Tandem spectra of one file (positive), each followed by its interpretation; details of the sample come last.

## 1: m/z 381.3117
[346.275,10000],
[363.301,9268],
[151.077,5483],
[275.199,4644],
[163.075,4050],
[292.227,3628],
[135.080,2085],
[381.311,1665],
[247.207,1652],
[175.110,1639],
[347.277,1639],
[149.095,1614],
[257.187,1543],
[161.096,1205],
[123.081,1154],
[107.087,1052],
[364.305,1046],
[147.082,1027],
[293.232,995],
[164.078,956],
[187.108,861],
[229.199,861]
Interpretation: Ion formula probably C22H41N2O3+. RT = 5.4 min.
Fragment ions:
- 381.311: C22H41N2O3+ precursor
- 363.301: C22H39N2O2+ loss of H2O
- 346.275: C22H36NO2+ loss of H2O + NH3
- 292.227: C18H30NO2+ loss of C4H11NO
- 257.187: C13H25N2O3+
- 187.108: C8H15N2O3+
- 163.075: C10H11O2+
- 161.096: C11H13O+
- 151.077: C9H11O2+
- 135.080: C9H11O+
- 123.081: C8H11O+

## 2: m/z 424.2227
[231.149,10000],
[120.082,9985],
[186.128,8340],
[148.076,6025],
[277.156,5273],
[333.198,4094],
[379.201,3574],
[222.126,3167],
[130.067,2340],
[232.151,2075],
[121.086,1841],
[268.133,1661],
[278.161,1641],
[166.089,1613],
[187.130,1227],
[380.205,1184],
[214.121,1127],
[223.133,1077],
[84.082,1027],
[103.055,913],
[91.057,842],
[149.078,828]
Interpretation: Likely formula C24H29N3O4 ([M+H]+, ion C24H30N3O4+). Class: Carboxylic acids and derivatives. RT = 5.8 min.
Fragment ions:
- 277.156: C15H21N2O3+
- 268.133: C17H18NO2+
- 223.133: C13H19O3+
- 222.126: C13H18O3+•
- 186.128: C13H16N+
- 148.076: C9H10NO+
- 120.082: C8H10N+
- 103.055: C8H7+

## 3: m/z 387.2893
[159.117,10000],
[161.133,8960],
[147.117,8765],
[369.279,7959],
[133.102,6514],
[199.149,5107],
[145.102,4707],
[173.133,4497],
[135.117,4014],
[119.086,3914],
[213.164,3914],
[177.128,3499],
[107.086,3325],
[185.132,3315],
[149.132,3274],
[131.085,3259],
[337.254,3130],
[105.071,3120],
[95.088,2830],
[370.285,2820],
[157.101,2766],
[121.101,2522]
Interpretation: [M+H-2H2O]+ of C25H42O5; probably COC(=O)CCC(C)C1CCC2C3C(O)C(O)C4CC(O)CCC4(C)C3CCC12C or a near isomer. RT = 5.8 min.
Fragment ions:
- 369.279: C25H37O2+ loss of H2O
- 337.254: C24H33O+ loss of CH6O2
- 213.164: C16H21+
- 199.149: C15H19+
- 185.132: C14H17+
- 177.128: C12H17O+
- 173.133: C13H17+
- 161.133: C12H17+
- 159.117: C12H15+
- 157.101: C12H13+
- 149.132: C11H17+
- 147.117: C11H15+
- 145.102: C11H13+
- 135.117: C10H15+
- 133.102: C10H13+
- 131.085: C10H11+
- 121.101: C9H13+
- 119.086: C9H11+
- 107.086: C8H11+
- 105.071: C8H9+
Possible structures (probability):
- COC(=O)CCC(C)C1CCC2C3C(O)C(O)C4CC(O)CCC4(C)C3CCC12C as [M+H-2H2O]+ 0.23
- COC(=O)CCC(C)C1CCC2C3C(O)CC4(O)CC(O)CCC4(C)C3CCC12C as [M+H-2H2O]+ 0.08
- COC(=O)CCC(C)C1CCC2C3CC(=O)C4CC(O)CCC4(C)C3CCC12C as [M+H-H2O]+ 0.04
- none of these 0.65

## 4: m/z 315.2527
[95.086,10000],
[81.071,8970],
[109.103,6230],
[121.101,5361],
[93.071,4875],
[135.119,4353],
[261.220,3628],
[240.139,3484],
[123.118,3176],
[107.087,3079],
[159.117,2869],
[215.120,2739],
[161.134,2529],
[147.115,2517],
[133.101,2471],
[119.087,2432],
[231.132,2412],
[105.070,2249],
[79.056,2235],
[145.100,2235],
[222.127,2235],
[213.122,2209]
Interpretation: Likely formula C18H34O4 ([M+H]+, ion C18H35O4+). RT = 5.9 min

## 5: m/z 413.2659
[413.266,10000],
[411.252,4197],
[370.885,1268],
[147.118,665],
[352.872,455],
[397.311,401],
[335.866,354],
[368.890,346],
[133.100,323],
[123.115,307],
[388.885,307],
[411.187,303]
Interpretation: Likely formula C24H38O4 ([M+Na]+, ion C24H38NaO4+). RT = 6.0 min

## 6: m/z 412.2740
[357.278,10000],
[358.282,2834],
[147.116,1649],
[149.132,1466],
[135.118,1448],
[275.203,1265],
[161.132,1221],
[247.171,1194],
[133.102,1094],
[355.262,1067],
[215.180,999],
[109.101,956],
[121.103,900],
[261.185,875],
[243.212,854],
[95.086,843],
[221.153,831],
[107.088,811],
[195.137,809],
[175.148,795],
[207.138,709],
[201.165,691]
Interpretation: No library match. No confident formula. Fragments with one fitting formula: 135.118 C10H15+, 133.102 C10H13+, 109.101 C8H13+, 95.086 C7H11+. RT = 6.3 min

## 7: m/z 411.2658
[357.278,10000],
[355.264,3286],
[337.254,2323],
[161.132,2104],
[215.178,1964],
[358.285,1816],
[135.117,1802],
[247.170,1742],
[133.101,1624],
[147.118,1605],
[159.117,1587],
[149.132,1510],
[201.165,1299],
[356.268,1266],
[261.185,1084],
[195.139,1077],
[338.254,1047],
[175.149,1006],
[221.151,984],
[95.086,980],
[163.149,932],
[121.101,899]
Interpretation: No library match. No confident formula. Fragments with one fitting formula: 163.149 C12H19+, 159.117 C12H15+, 135.117 C10H15+, 133.101 C10H13+, 95.086 C7H11+. RT = 6.3 min

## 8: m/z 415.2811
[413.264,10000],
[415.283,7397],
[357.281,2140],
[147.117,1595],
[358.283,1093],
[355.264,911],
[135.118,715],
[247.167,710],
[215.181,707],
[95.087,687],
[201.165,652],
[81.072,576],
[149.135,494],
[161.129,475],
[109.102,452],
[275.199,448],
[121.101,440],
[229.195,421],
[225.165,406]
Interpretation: Ion formula C24H40NaO4+; adduct and structure open. RT = 6.3 min

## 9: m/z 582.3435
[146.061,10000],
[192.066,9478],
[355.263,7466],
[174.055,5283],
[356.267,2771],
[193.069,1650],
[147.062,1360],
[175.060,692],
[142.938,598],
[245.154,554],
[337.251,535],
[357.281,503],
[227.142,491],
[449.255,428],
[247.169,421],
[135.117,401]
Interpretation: Likely formula C34H47NO7 ([M+H]+, ion C34H48NO7+). This scan alone may not settle the call. RT = 6.4 min.
Fragment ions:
- 449.255: C25H37O7+
- 355.263: C24H35O2+
- 247.169: C16H23O2+
- 245.154: C16H21O2+
- 192.066: C10H10NO3+
- 174.055: C10H8NO2+
- 146.061: C9H8NO+
- 135.117: C10H15+
Possible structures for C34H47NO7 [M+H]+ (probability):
- CC(CCC(=O)O)C1CCC2C3C(O)CC4CC(OC(=O)CC5C(=O)Nc6ccccc65)CCC4(C)C3CC(O)C12C (in silico) 0.18
- none of these 0.82

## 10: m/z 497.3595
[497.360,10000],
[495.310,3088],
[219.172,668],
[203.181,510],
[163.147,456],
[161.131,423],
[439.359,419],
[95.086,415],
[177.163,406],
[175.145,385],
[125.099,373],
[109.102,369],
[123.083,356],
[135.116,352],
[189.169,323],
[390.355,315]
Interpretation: Ion formula probably C30H50NaO4+. This scan alone may not settle the call. RT = 6.7 min

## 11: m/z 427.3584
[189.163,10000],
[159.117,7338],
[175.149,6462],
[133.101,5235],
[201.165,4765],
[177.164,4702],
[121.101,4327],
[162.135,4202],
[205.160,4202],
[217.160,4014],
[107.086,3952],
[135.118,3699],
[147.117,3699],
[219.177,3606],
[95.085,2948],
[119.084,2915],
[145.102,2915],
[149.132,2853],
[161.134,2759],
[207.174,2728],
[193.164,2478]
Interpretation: Ion formula probably C29H47O2+. This scan alone may not settle the call. RT = 6.9 min.
Fragment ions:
- 217.160: C15H21O+
- 207.174: C14H23O+
- 205.160: C14H21O+
- 201.165: C15H21+
- 177.164: C13H21+
- 175.149: C13H19+
- 159.117: C12H15+
- 149.132: C11H17+
- 147.117: C11H15+
- 145.102: C11H13+
- 135.118: C10H15+
- 133.101: C10H13+
- 121.101: C9H13+
- 107.086: C8H11+
- 95.085: C7H11+
Possible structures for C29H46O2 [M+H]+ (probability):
- CC1C(=O)CCC2(C)C1CCC1(C)C2CCC2C3C4OCC3(CCC4(C)C)CCC21C 0.05
- CC1(C)CCC23CCC4(C)C(CCC5C6(C)CCC(=O)C(C)(C)C6CCC54C)C2C1O3 0.04
- CC1(C)CCC2(O)CCC3(C)C(=CCC4C5(C)CCC(=O)C(C)(C)C5CCC43C)C2C1 0.03
- none of these 0.88

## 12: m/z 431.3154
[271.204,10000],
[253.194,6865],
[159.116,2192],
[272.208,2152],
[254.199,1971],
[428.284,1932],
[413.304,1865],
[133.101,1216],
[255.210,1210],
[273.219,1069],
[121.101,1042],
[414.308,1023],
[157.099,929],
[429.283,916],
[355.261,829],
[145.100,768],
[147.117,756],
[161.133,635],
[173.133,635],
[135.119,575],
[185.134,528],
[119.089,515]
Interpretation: Ion formula C27H43O4+; adduct and structure open. This scan alone may not settle the call. RT = 7.0 min

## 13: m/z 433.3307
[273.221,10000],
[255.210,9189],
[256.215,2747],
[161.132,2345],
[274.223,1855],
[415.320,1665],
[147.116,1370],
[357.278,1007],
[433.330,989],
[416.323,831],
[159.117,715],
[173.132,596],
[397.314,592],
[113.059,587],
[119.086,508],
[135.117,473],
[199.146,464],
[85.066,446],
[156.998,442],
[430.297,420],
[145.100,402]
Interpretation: Ion formula C27H45O4+; adduct and structure open. RT = 7.3 min

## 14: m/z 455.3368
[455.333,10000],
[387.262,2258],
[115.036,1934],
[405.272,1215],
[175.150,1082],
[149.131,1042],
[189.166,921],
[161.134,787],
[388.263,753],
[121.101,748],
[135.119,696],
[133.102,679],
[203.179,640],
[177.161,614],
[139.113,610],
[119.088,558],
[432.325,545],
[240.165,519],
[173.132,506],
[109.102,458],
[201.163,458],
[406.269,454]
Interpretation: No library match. No confident formula. Fragments with one fitting formula: 173.132 C13H17+, 133.102 C10H13+, 121.101 C9H13+. RT = 7.5 min

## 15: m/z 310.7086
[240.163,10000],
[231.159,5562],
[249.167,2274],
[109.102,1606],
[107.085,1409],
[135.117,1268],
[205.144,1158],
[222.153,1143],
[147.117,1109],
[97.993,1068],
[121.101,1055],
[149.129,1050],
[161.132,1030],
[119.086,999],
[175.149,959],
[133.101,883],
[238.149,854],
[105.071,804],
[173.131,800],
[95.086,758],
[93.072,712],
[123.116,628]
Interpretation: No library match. No confident formula. Fragments with one fitting formula: 109.102 C8H13+, 107.085 C8H11+. RT = 7.5 min

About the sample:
Sample origin: Mus musculus
Mass spectrometer: maXis
Preparation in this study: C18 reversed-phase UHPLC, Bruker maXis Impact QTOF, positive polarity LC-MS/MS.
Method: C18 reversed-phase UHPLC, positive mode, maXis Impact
Dataset: SEED - Role of type I and type II natural killer T (NKT) cells in NASH (Non-alcoholic steatohepatitis)
